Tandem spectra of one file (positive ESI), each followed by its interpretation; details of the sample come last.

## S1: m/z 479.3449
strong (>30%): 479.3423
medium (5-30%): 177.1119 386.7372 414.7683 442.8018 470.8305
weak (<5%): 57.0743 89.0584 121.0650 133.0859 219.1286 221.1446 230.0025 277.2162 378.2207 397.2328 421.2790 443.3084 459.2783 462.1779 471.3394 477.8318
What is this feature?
Fragments with one fitting formula: 121.0650 C8H9O+. No formula scored well. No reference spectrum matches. Retention time: 1.7 min.

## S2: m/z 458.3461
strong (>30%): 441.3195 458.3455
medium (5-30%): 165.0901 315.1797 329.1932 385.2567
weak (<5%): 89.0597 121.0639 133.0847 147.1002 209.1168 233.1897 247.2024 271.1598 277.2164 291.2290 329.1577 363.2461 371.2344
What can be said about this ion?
Likely formula C25H44O6 ([M+NH4]+, ion C25H48NO6+). Likely class: Benzene and substituted derivatives. This scan alone may not settle the call. Retention time: 1.6 min.
Structure candidates for C25H44O6 [M+NH4]+, most likely first: CCCCCCC(C)(C)c1ccc(OCCOCCOCCOCCOCCO)cc1 45%; CCCCCCCCCc1ccc(OCCOCCOCCOCCOCCO)cc1 5%; CCC(C)CCC(CC)c1ccc(OCCOCCOCCOCCOCCO)cc1 3%; CCCCCC(C)(CC)c1ccc(OCCOCCOCCOCCOCCO)cc1 3%; other 44%
Peak formulas, by exact mass: 458.3455 = precursor; 441.3195 = C25H45O6+ loss of NH3; 315.1797 = C16H27O6+; 233.1897 = C16H25O+; 209.1168 = C12H17O3+

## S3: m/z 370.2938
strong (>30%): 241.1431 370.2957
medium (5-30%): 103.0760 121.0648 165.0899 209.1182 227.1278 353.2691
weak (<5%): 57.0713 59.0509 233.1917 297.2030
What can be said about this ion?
Likely COCCOCCOCCOc1ccc(C(C)(C)CC(C)(C)C)cc1 (C21H36O4, [M+NH4]+). Retention time: 1.7 min.
Structure candidates for C21H36O4 [M+NH4]+, most likely first: COCCOCCOCCOc1ccc(C(C)(C)CC(C)(C)C)cc1 74%; other 26%
Peak formulas, by exact mass: 370.2957 = precursor; 353.2691 = C21H37O4+ loss of NH3; 241.1431 = C13H21O4+ (piece *c1ccc(OCCOCCOCCOC)cc1); 227.1278 = C12H19O4+; 121.0648 = C8H9O+; 103.0760 = C5H11O2+ (piece *CCOCCOC)

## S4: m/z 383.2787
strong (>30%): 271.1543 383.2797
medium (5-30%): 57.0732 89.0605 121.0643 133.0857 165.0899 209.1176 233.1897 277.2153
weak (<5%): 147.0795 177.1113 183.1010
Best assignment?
Likely Triton X-45(n=4), CC(C)(C)CC(C)(C)c1ccc(OCCOCCOCCOCCO)cc1 (C22H38O5, [M+H]+). Likely class: Benzene and substituted derivatives. Retention time: 1.3 min.
Structure candidates for C22H38O5 [M+H]+, most likely first: Triton X-45(n=4), CC(C)(C)CC(C)(C)c1ccc(OCCOCCOCCOCCO)cc1 76%; other 24%
Peak formulas, by exact mass: 383.2797 = precursor; 277.2153 = C18H29O2+ (piece *CCOCCOc1ccc(C(C)(C)CC(C)(C)C)cc1); 271.1543 = C14H23O5+ (piece *c1ccc(OCCOCCOCCOCCO)cc1); 233.1897 = C16H25O+ (piece *CCOc1ccc(C(C)(C)CC(C)(C)C)cc1); 209.1176 = C12H17O3+; 121.0643 = C8H9O+

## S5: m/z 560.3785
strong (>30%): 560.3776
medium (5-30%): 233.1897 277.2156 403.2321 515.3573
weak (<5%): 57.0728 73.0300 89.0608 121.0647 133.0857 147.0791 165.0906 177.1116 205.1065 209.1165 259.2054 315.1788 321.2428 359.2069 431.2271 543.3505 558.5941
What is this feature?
Likely formula C29H50O9 ([M+NH4]+, ion C29H54NO9+). Retention time: 1.3 min.
Structure candidates for C29H50O9 [M+NH4]+, most likely first: CC(C)(C)CC(C)(C)c1ccc(OCCOCCOCCOCCOCCOCCOCCOC=O)cc1 (in silico) 12%; other 88%
Peak formulas, by exact mass: 560.3776 = precursor; 543.3505 = C29H51O9+ loss of NH3; 515.3573 = C28H51O8+ loss of CH3NO; 431.2271 = C21H35O9+; 403.2321 = C20H35O8+; 359.2069 = C18H31O7+; 321.2428 = C20H33O3+; 277.2156 = C18H29O2+; 259.2054 = C18H27O+; 233.1897 = C16H25O+; 209.1165 = C12H17O3+; 205.1065 = C9H17O5+; 177.1116 = C8H17O4+; 165.0906 = C10H13O2+; 133.0857 = C6H13O3+; 121.0647 = C8H9O+

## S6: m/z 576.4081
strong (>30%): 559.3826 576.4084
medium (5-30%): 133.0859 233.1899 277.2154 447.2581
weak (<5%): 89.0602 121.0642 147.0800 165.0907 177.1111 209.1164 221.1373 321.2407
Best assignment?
Likely Anapoe-X-114, CC(C)(C)CC(C)(C)c1ccc(OCCOCCOCCOCCOCCOCCOCCOCCO)cc1 (C30H54O9, [M+NH4]+). Likely class: Benzene and substituted derivatives. Retention time: 1.5 min.
Structure candidates for C30H54O9 [M+NH4]+, most likely first: Anapoe-X-114, CC(C)(C)CC(C)(C)c1ccc(OCCOCCOCCOCCOCCOCCOCCOCCO)cc1 73%; CCCCCCCCc1ccc(OCCOCCOCCOCCOCCOCCOCCOCCO)cc1 4%; other 23%
Peak formulas, by exact mass: 576.4084 = precursor; 559.3826 = C30H55O9+ loss of NH3; 447.2581 = C22H39O9+ (piece *c1ccc(OCCOCCOCCOCCOCCOCCOCCOCCO)cc1); 277.2154 = C18H29O2+ (piece *CCOCCOc1ccc(C(C)(C)CC(C)(C)C)cc1); 233.1899 = C16H25O+ (piece *CCOc1ccc(C(C)(C)CC(C)(C)C)cc1); 165.0907 = C10H13O2+; 133.0859 = C6H13O3+ (piece *CCOCCOCCO); 121.0642 = C8H9O+; 89.0602 = C4H9O2+ (piece *CCOCCO)

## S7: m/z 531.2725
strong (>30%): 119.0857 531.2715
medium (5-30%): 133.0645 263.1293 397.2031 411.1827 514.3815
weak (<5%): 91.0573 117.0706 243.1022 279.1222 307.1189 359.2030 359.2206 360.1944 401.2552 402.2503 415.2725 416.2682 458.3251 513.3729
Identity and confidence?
Best ion formula, uncertain: C33H39O6+. Another ion of the same compound would help confirm this. Retention time: 2.1 min.
Peak formulas, by exact mass: 531.2715 = precursor; 411.1827 = C24H27O6+; 397.2031 = C24H29O5+; 359.2206 = C22H31O4+; 359.2030 = C25H27O2+; 307.1189 = C16H19O6+; 279.1222 = C15H19O5+; 263.1293 = C15H19O4+; 243.1022 = C15H15O3+; 133.0645 = C9H9O+; 119.0857 = C9H11+

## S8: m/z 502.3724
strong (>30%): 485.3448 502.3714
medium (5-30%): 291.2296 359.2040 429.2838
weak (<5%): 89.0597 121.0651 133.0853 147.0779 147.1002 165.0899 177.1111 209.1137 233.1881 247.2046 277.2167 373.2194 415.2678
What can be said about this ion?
Fragments with one fitting formula: 121.0651 C8H9O+, 89.0597 C4H9O2+. No formula scored well. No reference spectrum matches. Retention time: 1.5 min.

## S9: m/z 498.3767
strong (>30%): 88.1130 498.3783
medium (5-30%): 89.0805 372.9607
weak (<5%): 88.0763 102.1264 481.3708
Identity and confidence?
Fragments with one fitting formula: 88.1130 C5H14N+, 88.0763 C4H10NO+. Ranked ion formulas (unconfirmed): C28H52NO6+ (score 0.36, explains 53%). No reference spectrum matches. Retention time: 1.4 min.

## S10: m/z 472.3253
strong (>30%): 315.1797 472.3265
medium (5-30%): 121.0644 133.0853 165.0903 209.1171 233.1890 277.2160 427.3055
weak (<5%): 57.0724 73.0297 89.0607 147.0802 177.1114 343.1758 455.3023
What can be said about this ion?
Likely formula C25H42O7 ([M+NH4]+, ion C25H46NO7+). Likely class: Benzene and substituted derivatives. Retention time: 1.4 min.
Structure candidates for C25H42O7 [M+NH4]+, most likely first: CC(C)(C)CC(C)(C)c1ccc(OCCOCCOCCOCCOCCOC=O)cc1 (in silico) 19%; CCCCCCCCOCCOCCOCCOCCOCCOc1ccc(C=O)cc1 3%; other 78%
Peak formulas, by exact mass: 472.3265 = precursor; 427.3055 = C24H43O6+ loss of CH3NO; 343.1758 = C17H27O7+; 315.1797 = C16H27O6+; 277.2160 = C18H29O2+; 209.1171 = C12H17O3+; 165.0903 = C10H13O2+; 121.0644 = C8H9O+

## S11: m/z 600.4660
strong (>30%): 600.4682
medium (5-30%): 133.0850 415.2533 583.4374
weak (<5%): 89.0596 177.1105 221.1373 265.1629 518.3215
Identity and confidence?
Tentatively Polidocanol, CCCCCCCCCCCCOCCOCCOCCOCCOCCOCCOCCOCCOCCO or a related isomer (C30H62O10, [M+NH4]+). Likely class: Organooxygen compounds. This scan alone may not settle the call. Retention time: 1.6 min.
Structure candidates for C30H62O10 [M+NH4]+, most likely first: Polidocanol, CCCCCCCCCCCCOCCOCCOCCOCCOCCOCCOCCOCCOCCO 68%; other 32%
Peak formulas, by exact mass: 600.4682 = precursor; 415.2533 = C18H39O10+; 89.0596 = C4H9O2+

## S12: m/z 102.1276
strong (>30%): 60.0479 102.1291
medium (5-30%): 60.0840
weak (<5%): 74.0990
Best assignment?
Best ion formula, uncertain: C6H16N+. May be an in-source fragment. Retention time: 1.7 min.

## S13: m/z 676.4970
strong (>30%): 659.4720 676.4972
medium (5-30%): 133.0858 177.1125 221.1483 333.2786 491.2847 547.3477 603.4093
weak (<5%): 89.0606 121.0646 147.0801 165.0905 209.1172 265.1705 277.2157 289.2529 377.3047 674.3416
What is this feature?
Likely formula C36H66O10 ([M+NH4]+, ion C36H70NO10+). Likely class: Benzene and substituted derivatives. Retention time: 2.0 min.
Peak formulas, by exact mass: 676.4972 = precursor; 659.4720 = C36H67O10+ loss of NH3; 603.4093 = C32H59O10+ loss of C4H11N; 547.3477 = C28H51O10+; 491.2847 = C24H43O10+; 333.2786 = C22H37O2+; 289.2529 = C20H33O+; 165.0905 = C10H13O2+

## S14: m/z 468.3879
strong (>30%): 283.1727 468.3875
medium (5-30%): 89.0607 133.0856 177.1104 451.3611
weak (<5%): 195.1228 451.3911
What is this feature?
The ion is C24H54NO7+. This scan alone may not settle the call. Retention time: 1.6 min.

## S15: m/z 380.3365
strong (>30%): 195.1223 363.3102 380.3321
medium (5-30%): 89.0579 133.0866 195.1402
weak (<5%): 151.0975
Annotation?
[M+NH4]+ of C20H42O5; probably 3,6,9,12-Tetraoxatetracosan-1-ol, CCCCCCCCCCCCOCCOCCOCCOCCO or a near isomer. Likely class: Organooxygen compounds. Retention time: 1.7 min.
Structure candidates for C20H42O5 [M+NH4]+, most likely first: 3,6,9,12-Tetraoxatetracosan-1-ol, CCCCCCCCCCCCOCCOCCOCCOCCO 79%; 2-[2-[2-[2-(3-methylundecoxy)ethoxy]ethoxy]ethoxy]ethanol, CCCCCCCCC(C)CCOCCOCCOCCOCCO 4%; other 17%
Peak formulas, by exact mass: 363.3102 = C20H43O5+ loss of NH3; 195.1223 = C8H19O5+; 151.0975 = C6H15O4+

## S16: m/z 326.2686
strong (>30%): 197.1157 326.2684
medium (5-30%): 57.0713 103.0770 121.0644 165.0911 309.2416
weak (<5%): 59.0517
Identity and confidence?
Best ion formula, uncertain: C19H36NO3+. This scan alone may not settle the call. Retention time: 1.7 min.

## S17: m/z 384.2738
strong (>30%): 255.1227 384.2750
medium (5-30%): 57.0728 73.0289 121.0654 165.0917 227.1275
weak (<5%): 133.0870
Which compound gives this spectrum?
Ranked ion formulas (unconfirmed): C21H38NO5+ (score 0.87, explains 68%). If C21H38NO5+: fragment formulas: 255.1227 C13H19O5+, 227.1275 C12H19O4+, 165.0917 C10H13O2+, 121.0654 C8H9O+, 73.0289 C3H5O2+. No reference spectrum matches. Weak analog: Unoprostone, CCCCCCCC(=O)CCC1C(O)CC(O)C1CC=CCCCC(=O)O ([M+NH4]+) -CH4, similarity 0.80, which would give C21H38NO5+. Retention time: 1.4 min.

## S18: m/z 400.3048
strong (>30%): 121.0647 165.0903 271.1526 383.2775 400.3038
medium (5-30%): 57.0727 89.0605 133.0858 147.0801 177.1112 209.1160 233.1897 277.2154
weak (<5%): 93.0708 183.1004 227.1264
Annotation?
The ion is C22H42NO5+. This scan alone may not settle the call. Retention time: 1.3 min.

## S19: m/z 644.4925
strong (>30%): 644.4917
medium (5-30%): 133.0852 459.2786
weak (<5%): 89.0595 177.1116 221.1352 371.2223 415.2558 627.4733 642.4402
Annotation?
Best ion formula, uncertain: C32H70NO11+. This spectrum alone may not be enough to confirm it. Retention time: 1.4 min.
Structure candidates for C32H66O11 [M+NH4]+, most likely first: CCCCCCCCCCCCOCCOCCOCCOCCOCCOCCOCCOCCOCCOCCO 22%; other 78%
Peak formulas, by exact mass: 644.4917 = precursor; 459.2786 = C20H43O11+; 415.2558 = C18H39O10+; 177.1116 = C8H17O4+; 133.0852 = C6H13O3+; 89.0595 = C4H9O2+

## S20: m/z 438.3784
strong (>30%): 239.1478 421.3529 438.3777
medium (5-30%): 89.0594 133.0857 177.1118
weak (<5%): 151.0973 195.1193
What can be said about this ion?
Likely formula C23H48O6 ([M+NH4]+, ion C23H52NO6+). Likely class: Organooxygen compounds. Retention time: 2.0 min.
Structure candidates for C23H48O6 [M+NH4]+, most likely first: 2-[2-[2-[2-(2-tridecoxyethoxy)ethoxy]ethoxy]ethoxy]ethanol, CCCCCCCCCCCCCOCCOCCOCCOCCOCCO 20%; CCCCCCCCCCCC(C)OCCOCCOCCOCCOCCO (in silico) 8%; CC(C)CC(C)CCCC(C)CCOCCOCCOCCOCCOCCO 3%; other 69%
Peak formulas, by exact mass: 438.3777 = precursor; 421.3529 = C23H49O6+ loss of NH3; 151.0973 = C6H15O4+

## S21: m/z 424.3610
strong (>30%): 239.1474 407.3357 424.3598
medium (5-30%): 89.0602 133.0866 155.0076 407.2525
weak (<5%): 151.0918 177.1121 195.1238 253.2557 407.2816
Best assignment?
Neutral losses: NH3 to 407.3357. Fragments with one fitting formula: 133.0866 C6H13O3+, 89.0602 C4H9O2+. No formula scored well. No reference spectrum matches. Retention time: 1.7 min.

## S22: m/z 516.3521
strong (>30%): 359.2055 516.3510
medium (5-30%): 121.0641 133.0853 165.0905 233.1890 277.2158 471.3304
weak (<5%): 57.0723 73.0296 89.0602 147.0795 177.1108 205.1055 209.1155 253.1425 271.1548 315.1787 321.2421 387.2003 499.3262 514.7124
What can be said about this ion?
Best ion formula, uncertain: C27H50NO8+. Retention time: 1.3 min.
Structure candidates for C27H46O8 [M+NH4]+, most likely first: CC(C)(C)CC(C)(C)c1ccc(OCCOCCOCCOCCOCCOCCOC=O)cc1 (in silico) 17%; other 83%
Peak formulas, by exact mass: 516.3510 = precursor; 499.3262 = C27H47O8+ loss of NH3; 471.3304 = C26H47O7+ loss of CH3NO; 387.2003 = C19H31O8+; 359.2055 = C18H31O7+; 321.2421 = C20H33O3+; 277.2158 = C18H29O2+; 271.1548 = C14H23O5+; 233.1890 = C16H25O+; 165.0905 = C10H13O2+; 121.0641 = C8H9O+

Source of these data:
Species: Rattus norvegicus
Study design: Rats selectively bred for low (LCR) or high (HCR) running capacity were sampled at rest or after 10 minutes of exercise. Mitochondria isolated from gastrocnemius muscle were profiled by lipidomics-style LC-MS. The design compares exercise versus rest and the two lines.
Treatment: rest (no exercise)
Method: positive mode
Material: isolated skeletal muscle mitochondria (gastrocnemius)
Strain: high capacity runner (HCR)
Data set: Metabolomics Workbench ST000671 - GNPS - LCR/HCR rat mitochondrial study
Repository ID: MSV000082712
